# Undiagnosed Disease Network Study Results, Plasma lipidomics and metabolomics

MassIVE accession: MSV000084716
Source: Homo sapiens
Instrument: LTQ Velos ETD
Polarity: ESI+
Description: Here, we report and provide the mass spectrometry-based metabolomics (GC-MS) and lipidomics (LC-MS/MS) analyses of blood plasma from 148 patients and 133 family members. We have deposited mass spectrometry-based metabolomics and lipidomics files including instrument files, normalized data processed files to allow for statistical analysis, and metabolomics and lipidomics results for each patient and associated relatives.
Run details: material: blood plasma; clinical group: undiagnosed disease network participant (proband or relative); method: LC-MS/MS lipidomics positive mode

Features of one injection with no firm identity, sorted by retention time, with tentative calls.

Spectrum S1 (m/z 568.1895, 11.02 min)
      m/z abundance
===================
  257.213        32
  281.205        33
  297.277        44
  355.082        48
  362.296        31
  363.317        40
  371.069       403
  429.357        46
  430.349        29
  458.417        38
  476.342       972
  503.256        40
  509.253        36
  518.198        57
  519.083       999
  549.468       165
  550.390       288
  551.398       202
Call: Likely siloxane background ion. A better scan would help confirm this. Confidence 0.93.

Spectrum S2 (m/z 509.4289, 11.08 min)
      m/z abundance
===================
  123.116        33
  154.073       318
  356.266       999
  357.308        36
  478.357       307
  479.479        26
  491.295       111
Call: Best ion formula, uncertain: C30H57N2O4+. A better scan would help confirm this. Confidence 0.74.
Possible structures for C30H56N2O4 [M+H]+ (probability): Bis(1,2,2,6,6-pentamethyl-4-piperidyl) sebacate, CN1C(C)(C)CC(OC(=O)CCCCCCCCC(=O)OC2CC(C)(C)N(C)C(C)(C)C2)CC1(C)C 0.28; CN1CCC(OC(=O)C(CCCCCCCC(=O)O)C2CCN(C)C(C)(C)C2(C)C)C(C)(C)C1(C)C 0.04; bis(1,2,2,5,5-pentamethylpiperidin-4-yl) decanedioate, CN1CC(C)(C)C(OC(=O)CCCCCCCCC(=O)OC2CC(C)(C)N(C)CC2(C)C)CC1(C)C 0.04; none of these 0.64

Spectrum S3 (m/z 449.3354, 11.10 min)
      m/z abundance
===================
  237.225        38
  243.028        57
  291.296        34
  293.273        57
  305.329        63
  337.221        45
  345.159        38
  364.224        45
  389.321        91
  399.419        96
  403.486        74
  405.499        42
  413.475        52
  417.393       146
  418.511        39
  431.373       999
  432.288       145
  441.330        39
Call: Best ion formula, uncertain: C26H45N2O4+. A better scan would help confirm this. Much of the strong signal is not assigned to this ion.

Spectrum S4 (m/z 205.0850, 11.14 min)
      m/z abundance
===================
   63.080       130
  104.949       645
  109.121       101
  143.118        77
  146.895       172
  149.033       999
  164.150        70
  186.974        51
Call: Best ion formula, uncertain: C12H13O3+. A better scan would help confirm this. Much of the strong signal is not assigned to this ion.

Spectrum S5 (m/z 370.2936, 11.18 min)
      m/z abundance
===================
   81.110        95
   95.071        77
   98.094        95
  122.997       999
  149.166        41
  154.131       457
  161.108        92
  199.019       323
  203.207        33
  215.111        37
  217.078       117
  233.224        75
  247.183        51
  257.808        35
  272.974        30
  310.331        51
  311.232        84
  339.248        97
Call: Best ion formula, uncertain: C21H40NO4+. A better scan would help confirm this.

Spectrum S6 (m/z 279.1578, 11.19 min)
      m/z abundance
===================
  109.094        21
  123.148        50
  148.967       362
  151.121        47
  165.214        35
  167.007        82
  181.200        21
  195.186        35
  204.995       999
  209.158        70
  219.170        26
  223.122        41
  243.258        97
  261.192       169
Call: Ion formula C16H23O4+; adduct and structure open. A better scan would help confirm this. Much of the strong signal is not assigned to this ion.

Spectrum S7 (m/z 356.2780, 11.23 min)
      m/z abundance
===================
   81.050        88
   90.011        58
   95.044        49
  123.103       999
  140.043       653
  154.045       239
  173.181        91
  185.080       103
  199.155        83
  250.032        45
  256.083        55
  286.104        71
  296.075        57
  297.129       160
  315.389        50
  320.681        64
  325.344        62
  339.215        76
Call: Best ion formula, uncertain: C20H38NO4+. A better scan would help confirm this. Confidence 0.79.

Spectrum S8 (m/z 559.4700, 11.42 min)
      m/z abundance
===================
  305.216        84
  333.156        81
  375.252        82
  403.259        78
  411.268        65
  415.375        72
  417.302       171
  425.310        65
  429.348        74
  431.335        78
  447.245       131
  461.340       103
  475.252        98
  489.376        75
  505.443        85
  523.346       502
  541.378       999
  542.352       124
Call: Best ion formula, uncertain: C36H63O4+. A better scan would help confirm this. Much of the strong signal is not assigned to this ion.

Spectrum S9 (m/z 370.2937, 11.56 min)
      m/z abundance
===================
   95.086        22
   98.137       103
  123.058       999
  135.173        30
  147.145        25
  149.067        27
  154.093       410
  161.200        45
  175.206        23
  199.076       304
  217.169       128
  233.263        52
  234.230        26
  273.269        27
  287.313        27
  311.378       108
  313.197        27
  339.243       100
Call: Best ion formula, uncertain: C21H40NO4+. A better scan would help confirm this.

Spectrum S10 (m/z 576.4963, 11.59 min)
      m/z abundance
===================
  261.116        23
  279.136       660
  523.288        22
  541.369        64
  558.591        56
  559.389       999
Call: Best ion formula, uncertain: C36H66NO4+. A better scan would help confirm this. Much of the strong signal is not assigned to this ion.

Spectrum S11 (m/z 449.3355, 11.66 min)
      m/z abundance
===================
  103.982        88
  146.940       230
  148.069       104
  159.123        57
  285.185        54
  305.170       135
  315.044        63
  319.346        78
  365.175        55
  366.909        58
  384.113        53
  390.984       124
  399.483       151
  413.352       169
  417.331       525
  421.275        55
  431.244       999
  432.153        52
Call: Best ion formula, uncertain: C26H45N2O4+. A better scan would help confirm this. Much of the strong signal is not assigned to this ion.

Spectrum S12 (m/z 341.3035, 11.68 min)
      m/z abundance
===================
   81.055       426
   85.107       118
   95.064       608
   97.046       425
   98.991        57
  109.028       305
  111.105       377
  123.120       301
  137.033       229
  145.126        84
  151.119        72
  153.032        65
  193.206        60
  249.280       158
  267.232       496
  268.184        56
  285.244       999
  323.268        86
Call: Best ion formula, uncertain: C21H41O3+.

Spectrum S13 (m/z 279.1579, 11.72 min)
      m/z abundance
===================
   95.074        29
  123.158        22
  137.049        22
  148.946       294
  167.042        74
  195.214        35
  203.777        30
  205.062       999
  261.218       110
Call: Ion formula C16H23O4+; adduct and structure open. A better scan would help confirm this. Much of the strong signal is not assigned to this ion.

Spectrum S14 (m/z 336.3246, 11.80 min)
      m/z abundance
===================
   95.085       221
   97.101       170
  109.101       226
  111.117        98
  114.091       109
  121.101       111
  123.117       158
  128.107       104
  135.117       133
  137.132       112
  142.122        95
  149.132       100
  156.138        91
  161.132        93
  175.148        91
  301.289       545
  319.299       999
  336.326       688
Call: Neutral losses: NH3 to 319.299, H2O + NH3 to 301.289. Ion formula C22H42NO+; adduct and structure open. Confidence 0.99.

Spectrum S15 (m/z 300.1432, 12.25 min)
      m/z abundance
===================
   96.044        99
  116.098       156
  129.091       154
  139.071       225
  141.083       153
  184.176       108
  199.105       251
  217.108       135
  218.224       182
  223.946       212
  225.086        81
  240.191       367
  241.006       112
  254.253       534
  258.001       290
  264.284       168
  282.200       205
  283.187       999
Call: Small ions: 129.091 C7H13O2+, 96.044 C5H6NO+.

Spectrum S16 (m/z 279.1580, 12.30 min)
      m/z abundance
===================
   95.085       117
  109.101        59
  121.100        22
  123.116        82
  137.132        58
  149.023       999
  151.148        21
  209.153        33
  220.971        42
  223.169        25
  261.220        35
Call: Tentatively Dibutyl phthalate, CCCCOC(=O)c1ccccc1C(=O)OCCCC or a related isomer (C16H22O4, [M+H]+). Likely class: Benzene and substituted derivatives. Confidence 0.50.
Possible structures for C16H22O4 [M+H]+ (probability): Dibutyl phthalate, CCCCOC(=O)c1ccccc1C(=O)OCCCC 0.50; Diisobutyl phthalate, CC(C)COC(=O)c1ccccc1C(=O)OCC(C)C 0.07; MEHP, CCCCC(CC)COC(=O)c1ccccc1C(=O)O 0.05; none of these 0.38

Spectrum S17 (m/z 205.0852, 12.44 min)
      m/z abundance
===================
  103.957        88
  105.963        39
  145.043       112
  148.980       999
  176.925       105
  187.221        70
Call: Ion formula C12H13O3+; adduct and structure open. A better scan would help confirm this. Much of the strong signal is not assigned to this ion.

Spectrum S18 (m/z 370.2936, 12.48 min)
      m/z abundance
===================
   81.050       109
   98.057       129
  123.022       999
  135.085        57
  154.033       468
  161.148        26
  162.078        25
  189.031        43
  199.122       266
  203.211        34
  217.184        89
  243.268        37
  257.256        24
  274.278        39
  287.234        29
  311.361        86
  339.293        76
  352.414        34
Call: Best ion formula, uncertain: C21H40NO4+. A better scan would help confirm this.

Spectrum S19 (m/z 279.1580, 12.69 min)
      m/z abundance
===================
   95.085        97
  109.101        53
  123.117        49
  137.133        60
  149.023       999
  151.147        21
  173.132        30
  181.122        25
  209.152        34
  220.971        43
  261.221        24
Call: Tentatively Dibutyl phthalate, CCCCOC(=O)c1ccccc1C(=O)OCCCC or a related isomer (C16H22O4, [M+H]+). Confidence 0.51.
Possible structures for C16H22O4 [M+H]+ (probability): Dibutyl phthalate, CCCCOC(=O)c1ccccc1C(=O)OCCCC 0.51; Diisobutyl phthalate, CC(C)COC(=O)c1ccccc1C(=O)OCC(C)C 0.07; MEHP, CCCCC(CC)COC(=O)c1ccccc1C(=O)O 0.05; none of these 0.37

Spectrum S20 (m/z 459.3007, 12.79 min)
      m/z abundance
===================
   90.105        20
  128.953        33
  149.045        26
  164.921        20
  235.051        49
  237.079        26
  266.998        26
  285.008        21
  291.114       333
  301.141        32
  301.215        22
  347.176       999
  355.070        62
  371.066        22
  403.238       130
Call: Best ion formula, uncertain: C28H44O3P+. Likely class: Benzene and substituted derivatives. Confidence 0.78.
Possible structures for C28H43O3P [M+H]+ (probability): bis(2,4-ditert-butylphenyl) hydrogen phosphite, CC(C)(C)c1ccc(OP(O)Oc2ccc(C(C)(C)C)cc2C(C)(C)C)c(C(C)(C)C)c1 0.45; none of these 0.55

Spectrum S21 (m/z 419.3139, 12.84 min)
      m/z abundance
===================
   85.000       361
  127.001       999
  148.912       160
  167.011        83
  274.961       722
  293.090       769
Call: Ion formula C26H43O4+; adduct and structure open. A better scan would help confirm this. Much of the strong signal is not assigned to this ion.

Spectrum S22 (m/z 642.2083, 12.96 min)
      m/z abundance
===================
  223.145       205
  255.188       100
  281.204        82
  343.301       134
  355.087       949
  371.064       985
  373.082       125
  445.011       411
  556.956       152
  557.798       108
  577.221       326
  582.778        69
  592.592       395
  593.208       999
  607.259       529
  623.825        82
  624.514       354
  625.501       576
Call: Likely siloxane background ion. A better scan would help confirm this. Confidence 0.93.

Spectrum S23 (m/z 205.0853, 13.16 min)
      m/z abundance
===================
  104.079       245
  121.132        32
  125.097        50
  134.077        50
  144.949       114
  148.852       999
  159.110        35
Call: Best ion formula, uncertain: C12H13O3+. A better scan would help confirm this. Much of the strong signal is not assigned to this ion.

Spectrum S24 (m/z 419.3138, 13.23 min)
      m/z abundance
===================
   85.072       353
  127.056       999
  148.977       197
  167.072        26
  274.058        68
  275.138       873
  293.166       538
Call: Ion formula C26H43O4+; adduct and structure open. A better scan would help confirm this. Much of the strong signal is not assigned to this ion.

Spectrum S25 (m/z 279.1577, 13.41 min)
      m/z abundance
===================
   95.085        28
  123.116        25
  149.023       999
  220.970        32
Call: Tentatively Dibutyl phthalate, CCCCOC(=O)c1ccccc1C(=O)OCCCC or a related isomer (C16H22O4, [M+H]+). Confidence 0.52.
Possible structures for C16H22O4 [M+H]+ (probability): Dibutyl phthalate, CCCCOC(=O)c1ccccc1C(=O)OCCCC 0.52; Diisobutyl phthalate, CC(C)COC(=O)c1ccccc1C(=O)OCC(C)C 0.07; MEHP, CCCCC(CC)COC(=O)c1ccccc1C(=O)O 0.05; none of these 0.36
